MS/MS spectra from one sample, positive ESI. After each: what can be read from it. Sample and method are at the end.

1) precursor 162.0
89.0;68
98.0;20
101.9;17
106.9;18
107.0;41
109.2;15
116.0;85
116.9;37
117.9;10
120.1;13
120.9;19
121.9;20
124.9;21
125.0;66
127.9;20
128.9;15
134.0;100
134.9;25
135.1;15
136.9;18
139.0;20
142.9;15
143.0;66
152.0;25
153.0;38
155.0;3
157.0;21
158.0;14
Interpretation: Reads as inorganic or metal-containing ion. Elutes at 2.3 min.

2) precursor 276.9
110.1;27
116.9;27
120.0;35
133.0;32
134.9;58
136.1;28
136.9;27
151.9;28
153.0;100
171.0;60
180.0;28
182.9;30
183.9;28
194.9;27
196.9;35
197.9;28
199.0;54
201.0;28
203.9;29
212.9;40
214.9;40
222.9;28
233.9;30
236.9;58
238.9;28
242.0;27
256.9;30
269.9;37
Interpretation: Reads as inorganic or metal-containing ion. Elutes at 2.3 min.

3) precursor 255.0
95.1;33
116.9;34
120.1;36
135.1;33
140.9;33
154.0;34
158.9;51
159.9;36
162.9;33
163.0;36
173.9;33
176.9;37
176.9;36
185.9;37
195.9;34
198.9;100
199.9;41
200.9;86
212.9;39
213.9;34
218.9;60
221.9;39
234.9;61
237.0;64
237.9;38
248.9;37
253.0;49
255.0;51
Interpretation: Reads as inorganic or metal-containing ion. Elutes at 2.4 min.

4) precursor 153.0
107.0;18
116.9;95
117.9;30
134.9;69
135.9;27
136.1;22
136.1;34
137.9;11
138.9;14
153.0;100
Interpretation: Reads as inorganic or metal-containing ion. Elutes at 2.4 min.

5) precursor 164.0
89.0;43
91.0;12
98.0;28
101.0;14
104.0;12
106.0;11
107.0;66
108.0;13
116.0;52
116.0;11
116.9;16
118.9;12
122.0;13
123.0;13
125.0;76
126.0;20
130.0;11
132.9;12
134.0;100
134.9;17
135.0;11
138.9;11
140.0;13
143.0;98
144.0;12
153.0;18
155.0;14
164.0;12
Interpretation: Reads as inorganic or metal-containing ion. Elutes at 2.3 min.

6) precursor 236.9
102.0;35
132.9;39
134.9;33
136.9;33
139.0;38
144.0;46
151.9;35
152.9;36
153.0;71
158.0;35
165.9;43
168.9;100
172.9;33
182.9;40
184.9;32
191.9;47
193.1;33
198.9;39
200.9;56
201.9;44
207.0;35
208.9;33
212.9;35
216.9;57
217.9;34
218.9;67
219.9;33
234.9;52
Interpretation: Reads as inorganic or metal-containing ion. Elutes at 2.4 min.

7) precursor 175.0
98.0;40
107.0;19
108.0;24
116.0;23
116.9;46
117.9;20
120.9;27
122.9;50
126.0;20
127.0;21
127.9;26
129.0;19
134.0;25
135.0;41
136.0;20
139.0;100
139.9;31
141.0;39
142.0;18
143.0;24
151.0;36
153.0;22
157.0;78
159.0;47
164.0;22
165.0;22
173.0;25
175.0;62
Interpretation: Reads as inorganic or metal-containing ion. Elutes at 2.4 min.

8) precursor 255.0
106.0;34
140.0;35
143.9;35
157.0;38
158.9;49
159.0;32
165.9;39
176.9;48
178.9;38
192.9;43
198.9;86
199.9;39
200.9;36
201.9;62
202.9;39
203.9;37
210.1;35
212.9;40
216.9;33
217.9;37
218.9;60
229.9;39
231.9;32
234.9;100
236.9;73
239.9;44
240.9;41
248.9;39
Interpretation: Reads as inorganic or metal-containing ion. Elutes at 2.4 min.

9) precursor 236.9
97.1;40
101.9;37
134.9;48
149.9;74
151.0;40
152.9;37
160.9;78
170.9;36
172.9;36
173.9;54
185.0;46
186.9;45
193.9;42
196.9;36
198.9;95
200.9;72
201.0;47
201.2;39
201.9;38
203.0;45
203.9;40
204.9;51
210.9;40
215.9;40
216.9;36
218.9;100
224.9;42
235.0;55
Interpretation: Reads as inorganic or metal-containing ion. Elutes at 2.4 min.

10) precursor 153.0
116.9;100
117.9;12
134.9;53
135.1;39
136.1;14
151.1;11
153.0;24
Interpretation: Reads as inorganic or metal-containing ion. Elutes at 2.4 min.

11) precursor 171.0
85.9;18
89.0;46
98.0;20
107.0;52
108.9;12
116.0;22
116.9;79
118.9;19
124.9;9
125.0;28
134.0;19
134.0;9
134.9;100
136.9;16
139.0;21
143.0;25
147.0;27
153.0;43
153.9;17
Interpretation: Reads as inorganic or metal-containing ion. Elutes at 2.4 min.

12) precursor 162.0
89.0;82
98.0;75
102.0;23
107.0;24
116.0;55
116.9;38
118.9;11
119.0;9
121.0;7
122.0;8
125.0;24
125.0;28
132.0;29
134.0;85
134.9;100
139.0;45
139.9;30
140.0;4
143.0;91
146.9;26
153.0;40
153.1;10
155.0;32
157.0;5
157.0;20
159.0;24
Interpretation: Reads as inorganic or metal-containing ion. Elutes at 2.3 min.

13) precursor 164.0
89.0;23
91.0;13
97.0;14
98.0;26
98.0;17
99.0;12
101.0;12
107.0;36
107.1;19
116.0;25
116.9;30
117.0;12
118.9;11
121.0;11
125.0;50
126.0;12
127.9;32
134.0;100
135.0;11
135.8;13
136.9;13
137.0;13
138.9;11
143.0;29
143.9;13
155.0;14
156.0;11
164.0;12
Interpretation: Reads as inorganic or metal-containing ion. Elutes at 2.3 min.

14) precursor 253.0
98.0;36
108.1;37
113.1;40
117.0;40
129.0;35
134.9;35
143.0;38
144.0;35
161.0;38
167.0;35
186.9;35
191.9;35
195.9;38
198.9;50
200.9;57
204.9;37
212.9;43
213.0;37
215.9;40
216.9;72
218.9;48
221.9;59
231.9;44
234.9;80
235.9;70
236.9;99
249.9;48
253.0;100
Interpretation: Reads as inorganic or metal-containing ion. Elutes at 2.3 min.

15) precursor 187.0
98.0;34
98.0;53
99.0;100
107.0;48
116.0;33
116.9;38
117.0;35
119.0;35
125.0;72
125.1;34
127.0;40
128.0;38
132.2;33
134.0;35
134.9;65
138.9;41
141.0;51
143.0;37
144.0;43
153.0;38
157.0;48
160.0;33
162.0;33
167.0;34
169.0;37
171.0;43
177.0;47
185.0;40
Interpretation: Reads as inorganic or metal-containing ion. Elutes at 2.3 min.

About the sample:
Source: Homo sapiens
Acquired on: maXis
Method: maXis qTOF, positive mode
Extract: ethyl acetate then methanol
Material: sputum
Clinical group: cystic fibrosis
Study: 4y longitudinal
MassIVE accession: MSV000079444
